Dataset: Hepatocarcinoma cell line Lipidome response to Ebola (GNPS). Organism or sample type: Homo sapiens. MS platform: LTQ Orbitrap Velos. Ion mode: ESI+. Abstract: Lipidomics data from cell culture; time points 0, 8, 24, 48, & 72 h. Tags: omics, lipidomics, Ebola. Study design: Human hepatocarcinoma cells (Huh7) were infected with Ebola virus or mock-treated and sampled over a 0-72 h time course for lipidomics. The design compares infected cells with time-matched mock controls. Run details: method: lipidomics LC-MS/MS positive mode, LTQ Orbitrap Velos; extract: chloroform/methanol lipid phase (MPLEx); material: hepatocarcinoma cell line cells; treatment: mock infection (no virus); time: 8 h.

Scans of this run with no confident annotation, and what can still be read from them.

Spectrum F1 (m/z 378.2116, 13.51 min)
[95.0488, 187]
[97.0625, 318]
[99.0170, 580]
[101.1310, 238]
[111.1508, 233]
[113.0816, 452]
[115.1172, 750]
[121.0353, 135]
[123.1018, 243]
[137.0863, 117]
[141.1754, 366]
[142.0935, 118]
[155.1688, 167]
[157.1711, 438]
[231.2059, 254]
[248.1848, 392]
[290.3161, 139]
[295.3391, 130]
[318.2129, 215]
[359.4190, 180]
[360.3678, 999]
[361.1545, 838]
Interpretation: Fragments with one fitting formula: 113.0816 C4H9N4+, 95.0488 C6H7O+. Formula: undetermined. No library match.

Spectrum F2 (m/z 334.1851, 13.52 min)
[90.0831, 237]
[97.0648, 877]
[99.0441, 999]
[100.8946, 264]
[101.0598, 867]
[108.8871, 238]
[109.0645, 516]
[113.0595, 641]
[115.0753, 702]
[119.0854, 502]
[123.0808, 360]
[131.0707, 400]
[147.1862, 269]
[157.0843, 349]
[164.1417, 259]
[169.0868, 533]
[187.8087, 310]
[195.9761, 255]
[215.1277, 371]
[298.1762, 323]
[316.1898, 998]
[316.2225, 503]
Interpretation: Ion formula probably C15H28NO7+. This spectrum alone may not be enough to confirm it. (p = 0.80).
Peak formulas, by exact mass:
  m/z 97.0648 C6H9O+
  m/z 99.0441 C5H7O2+
  m/z 101.0598 C5H9O2+
  m/z 109.0645 C7H9O+
  m/z 113.0595 C6H9O2+
  m/z 115.0753 C6H11O2+
  m/z 119.0854 C9H11+
  m/z 123.0808 C8H11O+
  m/z 131.0707 C6H11O3+
  m/z 169.0868 C9H13O3+
  m/z 215.1277 C11H19O4+

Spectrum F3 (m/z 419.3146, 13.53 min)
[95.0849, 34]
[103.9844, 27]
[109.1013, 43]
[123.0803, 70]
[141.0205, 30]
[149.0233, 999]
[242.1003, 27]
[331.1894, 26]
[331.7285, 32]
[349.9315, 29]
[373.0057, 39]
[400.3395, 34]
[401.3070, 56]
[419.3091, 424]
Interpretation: [M+H]+ of C26H42O4; a weak lead is Diisononyl phthalate, CC(C)CCCCCCOC(=O)c1ccccc1C(=O)OCCCCCCC(C)C or something close to it. Class: Benzene and substituted derivatives. (p = 0.56).
Peak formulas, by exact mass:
  m/z 109.1013 C8H13+
  m/z 123.0803 C8H11O+
  m/z 149.0233 C8H5O3+
Possible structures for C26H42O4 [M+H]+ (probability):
  Diisononyl phthalate, CC(C)CCCCCCOC(=O)c1ccccc1C(=O)OCCCCCCC(C)C (0.18)
  2-(16-methylheptadecoxycarbonyl)benzoic acid, CC(C)CCCCCCCCCCCCCCCOC(=O)c1ccccc1C(=O)O (0.07)
  Octyl decyl phthalate, CCCCCCCCCCOC(=O)c1ccccc1C(=O)OCCCCCCCC (0.05)
  2-octadecoxycarbonylbenzoic acid, CCCCCCCCCCCCCCCCCCOC(=O)c1ccccc1C(=O)O (0.05)
  Dinonyl phthalate, CCCCCCCCCOC(=O)c1ccccc1C(=O)OCCCCCCCCC (0.04)
  not listed (0.61)

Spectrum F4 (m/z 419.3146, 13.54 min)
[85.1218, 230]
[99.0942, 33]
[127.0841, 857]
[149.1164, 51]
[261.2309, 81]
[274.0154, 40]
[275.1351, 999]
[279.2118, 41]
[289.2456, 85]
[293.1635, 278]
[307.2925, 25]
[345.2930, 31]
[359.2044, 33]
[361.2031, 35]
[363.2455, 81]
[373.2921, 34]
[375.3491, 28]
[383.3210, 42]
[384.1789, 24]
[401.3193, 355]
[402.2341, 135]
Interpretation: The ion is C26H43O4+. This scan alone may not settle the call. Much of the strong signal is not assigned to this ion.

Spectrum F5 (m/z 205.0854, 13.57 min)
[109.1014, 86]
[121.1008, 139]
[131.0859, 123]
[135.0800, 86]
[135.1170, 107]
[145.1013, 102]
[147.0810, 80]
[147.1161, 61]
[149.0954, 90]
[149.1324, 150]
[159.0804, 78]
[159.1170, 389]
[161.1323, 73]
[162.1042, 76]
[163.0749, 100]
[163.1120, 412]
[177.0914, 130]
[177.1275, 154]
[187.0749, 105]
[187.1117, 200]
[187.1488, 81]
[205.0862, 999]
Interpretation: Ion formula probably C12H13O3+. This scan alone may not settle the call.

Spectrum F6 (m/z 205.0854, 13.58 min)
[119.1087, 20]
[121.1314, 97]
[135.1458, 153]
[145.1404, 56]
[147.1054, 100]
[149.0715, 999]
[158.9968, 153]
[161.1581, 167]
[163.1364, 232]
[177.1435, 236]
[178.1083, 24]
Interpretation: Ion formula probably C12H13O3+. This scan alone may not settle the call. Much of the strong signal is not assigned to this ion.

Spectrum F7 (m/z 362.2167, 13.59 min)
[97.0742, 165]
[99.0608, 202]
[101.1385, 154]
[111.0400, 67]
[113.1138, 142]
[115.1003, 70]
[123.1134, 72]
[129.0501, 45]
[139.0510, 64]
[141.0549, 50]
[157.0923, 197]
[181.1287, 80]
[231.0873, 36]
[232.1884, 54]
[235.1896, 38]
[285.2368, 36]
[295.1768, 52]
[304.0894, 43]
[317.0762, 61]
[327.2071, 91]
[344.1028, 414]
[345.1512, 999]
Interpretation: The ion is C17H32NO7+. This scan alone may not settle the call. Much of the strong signal is not assigned to this ion.

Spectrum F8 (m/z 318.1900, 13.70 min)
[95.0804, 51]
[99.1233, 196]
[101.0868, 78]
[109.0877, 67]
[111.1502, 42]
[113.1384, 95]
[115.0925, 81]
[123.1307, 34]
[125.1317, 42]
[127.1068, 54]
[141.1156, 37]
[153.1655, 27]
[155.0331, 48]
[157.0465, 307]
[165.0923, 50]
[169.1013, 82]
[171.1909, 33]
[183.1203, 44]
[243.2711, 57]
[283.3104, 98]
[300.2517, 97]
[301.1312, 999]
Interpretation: The ion is C15H28NO6+. This scan alone may not settle the call. Much of the strong signal is not assigned to this ion.

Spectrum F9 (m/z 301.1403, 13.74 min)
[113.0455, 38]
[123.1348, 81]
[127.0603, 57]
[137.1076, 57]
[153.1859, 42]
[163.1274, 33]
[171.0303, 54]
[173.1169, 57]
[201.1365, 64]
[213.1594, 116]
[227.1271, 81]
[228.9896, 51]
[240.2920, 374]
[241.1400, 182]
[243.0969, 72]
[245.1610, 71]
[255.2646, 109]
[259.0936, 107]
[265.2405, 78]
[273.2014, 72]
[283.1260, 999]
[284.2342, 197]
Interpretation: Ion formula probably C16H22NaO4+.

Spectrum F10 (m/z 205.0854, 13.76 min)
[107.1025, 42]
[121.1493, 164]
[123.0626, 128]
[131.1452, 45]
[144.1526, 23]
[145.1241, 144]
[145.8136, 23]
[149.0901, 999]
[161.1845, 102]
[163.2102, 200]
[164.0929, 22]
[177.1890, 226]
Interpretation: Ion formula probably C12H13O3+. This scan alone may not settle the call. Much of the strong signal is not assigned to this ion.

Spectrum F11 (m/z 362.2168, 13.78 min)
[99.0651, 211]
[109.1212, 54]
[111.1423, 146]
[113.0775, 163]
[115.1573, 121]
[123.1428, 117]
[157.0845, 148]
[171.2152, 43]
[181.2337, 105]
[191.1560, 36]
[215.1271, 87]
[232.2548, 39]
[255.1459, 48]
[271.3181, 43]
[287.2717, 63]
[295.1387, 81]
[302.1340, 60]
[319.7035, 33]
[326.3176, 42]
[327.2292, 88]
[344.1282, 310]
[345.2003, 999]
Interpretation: The ion is C17H32NO7+. This scan alone may not settle the call. Much of the strong signal is not assigned to this ion.

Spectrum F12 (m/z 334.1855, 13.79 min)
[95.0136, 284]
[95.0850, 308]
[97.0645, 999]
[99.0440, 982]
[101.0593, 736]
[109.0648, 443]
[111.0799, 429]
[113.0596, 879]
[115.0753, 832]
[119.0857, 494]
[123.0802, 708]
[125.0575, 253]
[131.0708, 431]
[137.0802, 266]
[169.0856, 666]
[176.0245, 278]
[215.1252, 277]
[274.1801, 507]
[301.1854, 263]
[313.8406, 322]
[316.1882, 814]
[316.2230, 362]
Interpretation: Ion formula probably C15H28NO7+. This spectrum alone may not be enough to confirm it. (p = 0.79).
Peak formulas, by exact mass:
  m/z 95.0136 C5H3O2+
  m/z 95.0850 C7H11+
  m/z 97.0645 C6H9O+
  m/z 99.0440 C5H7O2+
  m/z 101.0593 C5H9O2+
  m/z 109.0648 C7H9O+
  m/z 111.0799 C7H11O+
  m/z 113.0596 C6H9O2+
  m/z 115.0753 C6H11O2+
  m/z 119.0857 C9H11+
  m/z 123.0802 C8H11O+
  m/z 131.0708 C6H11O3+
  m/z 137.0802 C5H13O4+
  m/z 169.0856 C9H13O3+

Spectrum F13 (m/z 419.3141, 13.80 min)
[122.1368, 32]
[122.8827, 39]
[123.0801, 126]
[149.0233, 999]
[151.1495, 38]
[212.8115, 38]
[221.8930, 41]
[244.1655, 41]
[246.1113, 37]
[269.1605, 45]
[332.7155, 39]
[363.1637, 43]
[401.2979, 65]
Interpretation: [M+H]+ of C26H42O4; a weak lead is Diisononyl phthalate, CC(C)CCCCCCOC(=O)c1ccccc1C(=O)OCCCCCCC(C)C or something close to it. Class: Benzene and substituted derivatives. This scan alone may not settle the call. (p = 0.58).
Peak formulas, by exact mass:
  m/z 123.0801 C8H11O+
  m/z 149.0233 C8H5O3+
Possible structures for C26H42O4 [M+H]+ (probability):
  Diisononyl phthalate, CC(C)CCCCCCOC(=O)c1ccccc1C(=O)OCCCCCCC(C)C (0.58)
  Octyl decyl phthalate, CCCCCCCCCCOC(=O)c1ccccc1C(=O)OCCCCCCCC (0.03)
  Dinonyl phthalate, CCCCCCCCCOC(=O)c1ccccc1C(=O)OCCCCCCCCC (0.03)
  not listed (0.36)

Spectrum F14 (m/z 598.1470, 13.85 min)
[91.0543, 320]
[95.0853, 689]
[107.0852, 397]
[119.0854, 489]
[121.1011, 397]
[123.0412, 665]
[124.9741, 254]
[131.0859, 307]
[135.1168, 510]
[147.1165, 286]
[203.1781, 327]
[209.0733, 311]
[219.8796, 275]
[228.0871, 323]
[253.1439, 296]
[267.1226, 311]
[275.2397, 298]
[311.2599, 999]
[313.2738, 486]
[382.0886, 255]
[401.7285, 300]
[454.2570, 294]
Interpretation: Fragments with one fitting formula: 147.1165 C11H15+, 135.1168 C10H15+, 131.0859 C10H11+, 121.1011 C9H13+, 119.0854 C9H11+, 107.0852 C8H11+, 95.0853 C7H11+, 91.0543 C7H7+. Commonly read as 91.0543 (benzyl or tropylium), though other structures fit. Formula: undetermined. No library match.

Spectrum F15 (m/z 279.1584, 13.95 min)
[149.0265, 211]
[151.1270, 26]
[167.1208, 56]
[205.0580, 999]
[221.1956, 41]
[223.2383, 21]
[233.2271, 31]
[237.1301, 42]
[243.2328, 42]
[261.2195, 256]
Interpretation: The ion is C16H23O4+. This scan alone may not settle the call. Much of the strong signal is not assigned to this ion.

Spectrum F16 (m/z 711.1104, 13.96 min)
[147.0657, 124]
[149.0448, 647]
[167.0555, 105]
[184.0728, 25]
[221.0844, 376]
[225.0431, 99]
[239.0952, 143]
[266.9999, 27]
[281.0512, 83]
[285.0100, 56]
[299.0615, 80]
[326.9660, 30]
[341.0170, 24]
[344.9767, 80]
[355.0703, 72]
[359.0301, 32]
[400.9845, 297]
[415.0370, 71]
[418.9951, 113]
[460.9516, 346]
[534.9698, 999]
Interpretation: Reads as siloxane background ion. (p = 0.95)

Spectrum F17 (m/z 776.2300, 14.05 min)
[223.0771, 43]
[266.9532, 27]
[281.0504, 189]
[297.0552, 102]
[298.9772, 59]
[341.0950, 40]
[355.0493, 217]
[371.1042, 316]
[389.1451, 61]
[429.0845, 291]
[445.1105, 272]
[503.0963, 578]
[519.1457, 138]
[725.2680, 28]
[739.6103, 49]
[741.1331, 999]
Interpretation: Reads as siloxane background ion. This scan alone may not settle the call. (p = 0.93)

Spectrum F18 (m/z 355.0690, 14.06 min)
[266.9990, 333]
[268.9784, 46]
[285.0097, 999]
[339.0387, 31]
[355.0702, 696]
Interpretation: Reads as siloxane background ion. (p = 0.95)

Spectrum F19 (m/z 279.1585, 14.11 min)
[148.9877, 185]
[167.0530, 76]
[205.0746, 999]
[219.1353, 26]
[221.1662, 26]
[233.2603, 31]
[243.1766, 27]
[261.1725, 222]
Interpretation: The ion is C16H23O4+. This scan alone may not settle the call. Much of the strong signal is not assigned to this ion.

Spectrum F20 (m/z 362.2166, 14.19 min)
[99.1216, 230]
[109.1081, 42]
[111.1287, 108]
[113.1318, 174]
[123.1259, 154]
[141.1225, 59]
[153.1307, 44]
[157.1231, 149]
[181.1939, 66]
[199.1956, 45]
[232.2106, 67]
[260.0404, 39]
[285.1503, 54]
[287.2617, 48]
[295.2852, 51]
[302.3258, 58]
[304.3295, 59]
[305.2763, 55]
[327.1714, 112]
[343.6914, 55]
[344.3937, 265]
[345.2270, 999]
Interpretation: Ion formula probably C17H32NO7+. This scan alone may not settle the call. Much of the strong signal is not assigned to this ion.

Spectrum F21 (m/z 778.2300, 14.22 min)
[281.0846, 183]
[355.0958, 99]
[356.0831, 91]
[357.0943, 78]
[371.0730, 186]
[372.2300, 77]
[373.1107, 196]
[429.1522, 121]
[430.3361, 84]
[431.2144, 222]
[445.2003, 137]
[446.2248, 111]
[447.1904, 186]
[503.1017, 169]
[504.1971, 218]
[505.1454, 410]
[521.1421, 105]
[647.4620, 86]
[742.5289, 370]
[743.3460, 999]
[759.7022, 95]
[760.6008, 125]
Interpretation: Reads as siloxane background ion. This scan alone may not settle the call. (p = 0.93)

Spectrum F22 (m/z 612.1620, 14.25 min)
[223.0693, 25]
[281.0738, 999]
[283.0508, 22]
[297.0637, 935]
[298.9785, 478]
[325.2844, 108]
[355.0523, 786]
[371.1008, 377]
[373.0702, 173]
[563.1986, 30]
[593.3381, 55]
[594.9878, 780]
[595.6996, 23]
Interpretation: Reads as siloxane background ion. This scan alone may not settle the call. (p = 0.93)
